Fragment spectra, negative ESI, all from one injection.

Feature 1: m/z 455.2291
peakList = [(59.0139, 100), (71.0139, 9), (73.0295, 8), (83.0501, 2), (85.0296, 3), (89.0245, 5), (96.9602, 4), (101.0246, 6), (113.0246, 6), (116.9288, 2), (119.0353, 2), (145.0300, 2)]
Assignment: Best ion formula, uncertain: C23H35O9-. Collision energy 27.5.
Assigned peaks: 59.0139 C2H3O2-; 71.0139 C3H3O2-; 73.0295 C3H5O2-; 89.0245 C3H5O3-; 101.0246 C4H5O3-; 113.0246 C5H5O3-

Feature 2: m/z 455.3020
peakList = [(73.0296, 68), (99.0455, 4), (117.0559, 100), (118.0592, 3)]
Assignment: Ranked ion formulas (unconfirmed): C25H43O7- (score 0.74, explains 88%); C26H39N4O3- (score 0.13, explains 88%). If C25H43O7-: main product ions: 117.0559 C5H9O3-, 99.0455 C5H7O2-, 73.0296 C3H5O2-. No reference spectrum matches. Collision energy 27.5.

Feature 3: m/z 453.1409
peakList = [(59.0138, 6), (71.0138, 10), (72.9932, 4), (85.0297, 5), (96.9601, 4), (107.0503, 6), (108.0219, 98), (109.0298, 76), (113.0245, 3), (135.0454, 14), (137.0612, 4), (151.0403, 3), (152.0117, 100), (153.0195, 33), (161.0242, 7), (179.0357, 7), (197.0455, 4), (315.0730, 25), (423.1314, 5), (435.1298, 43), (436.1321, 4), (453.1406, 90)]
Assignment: Best ion formula, uncertain: C21H25O11-. Collision energy 27.5.
Assigned peaks: 59.0138 C2H3O2-; 71.0138 C3H3O2-; 72.9932 C2HO3-; 85.0297 C4H5O2-; 107.0503 C7H7O-; 108.0219 C6H4O2-•; 109.0298 C6H5O2-; 135.0454 C8H7O2-; 137.0612 C8H9O2-; 152.0117 C7H4O4-•; 153.0195 C7H5O4-; 161.0242 C9H5O3-; 179.0357 C9H7O4-; 315.0730 C13H15O9- loss of C8H10O2; 423.1314 C20H23O10- loss of CH2O; 435.1298 C21H23O10- loss of H2O; 453.1406 precursor

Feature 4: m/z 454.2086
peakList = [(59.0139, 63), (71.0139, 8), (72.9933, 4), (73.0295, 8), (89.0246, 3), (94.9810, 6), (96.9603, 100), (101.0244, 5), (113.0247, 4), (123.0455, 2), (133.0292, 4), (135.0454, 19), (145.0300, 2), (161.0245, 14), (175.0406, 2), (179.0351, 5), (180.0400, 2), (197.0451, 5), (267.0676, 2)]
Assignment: Low-mass fragments fit 73.0295 C3H5O2-, 71.0139 C3H3O2-, 59.0139 C2H3O2-. Ranked ion formulas (unconfirmed): C23H36NO4S2- (score 0.10, explains 89%). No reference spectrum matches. Collision energy 27.5.

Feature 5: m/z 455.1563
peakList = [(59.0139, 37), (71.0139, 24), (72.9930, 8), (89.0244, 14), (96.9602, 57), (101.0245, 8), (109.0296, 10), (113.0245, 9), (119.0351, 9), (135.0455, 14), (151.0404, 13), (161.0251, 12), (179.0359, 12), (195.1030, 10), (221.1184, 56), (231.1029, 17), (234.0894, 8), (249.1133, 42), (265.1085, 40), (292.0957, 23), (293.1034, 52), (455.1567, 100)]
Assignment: Best ion formula, uncertain: C21H27O11-. Collision energy 27.5.
Assigned peaks: 59.0139 C2H3O2-; 71.0139 C3H3O2-; 72.9930 C2HO3-; 89.0244 C3H5O3-; 101.0245 C4H5O3-; 109.0296 C6H5O2-; 113.0245 C5H5O3-; 119.0351 C4H7O4-; 135.0455 C8H7O2-; 151.0404 C8H7O3-; 161.0251 C9H5O3-; 179.0359 C9H7O4-; 195.1030 C11H15O3-; 221.1184 C13H17O3-; 231.1029 C14H15O3-; 234.0894 C13H14O4-•; 249.1133 C14H17O4-; 265.1085 C14H17O5- loss of C7H10O6; 292.0957 C15H16O6-•; 293.1034 C15H17O6- loss of C6H10O5; 455.1567 precursor

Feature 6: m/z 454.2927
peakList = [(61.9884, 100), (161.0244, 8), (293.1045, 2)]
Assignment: Ranked ion formulas (unconfirmed): C21H45NO7P- (score 0.27, explains 89%). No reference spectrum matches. Collision energy 27.5.

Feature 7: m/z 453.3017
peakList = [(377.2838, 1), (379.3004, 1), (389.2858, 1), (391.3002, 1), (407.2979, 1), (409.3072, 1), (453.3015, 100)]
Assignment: The ion is C29H41O4-. Collision energy 27.5.

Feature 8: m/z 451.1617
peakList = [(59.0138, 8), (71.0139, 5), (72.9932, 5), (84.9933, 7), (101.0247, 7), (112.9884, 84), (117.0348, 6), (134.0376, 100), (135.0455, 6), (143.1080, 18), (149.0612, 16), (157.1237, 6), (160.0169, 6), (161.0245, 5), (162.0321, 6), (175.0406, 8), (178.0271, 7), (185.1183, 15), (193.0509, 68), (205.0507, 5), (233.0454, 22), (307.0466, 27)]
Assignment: Best ion formula, uncertain: C22H27O10-. Collision energy 27.5.
Assigned peaks: 59.0138 C2H3O2-; 71.0139 C3H3O2-; 72.9932 C2HO3-; 84.9933 C3HO3-; 101.0247 C4H5O3-; 112.9884 C4HO4-; 117.0348 C8H5O-; 134.0376 C8H6O2-•; 135.0455 C8H7O2-; 143.1080 C8H15O2-; 149.0612 C9H9O2-; 157.1237 C9H17O2-; 161.0245 C9H5O3-; 175.0406 C10H7O3-; 185.1183 C10H17O3-; 193.0509 C10H9O4-; 205.0507 C11H9O4-; 233.0454 C12H9O5-; 307.0466 C14H11O8- loss of C8H16O2
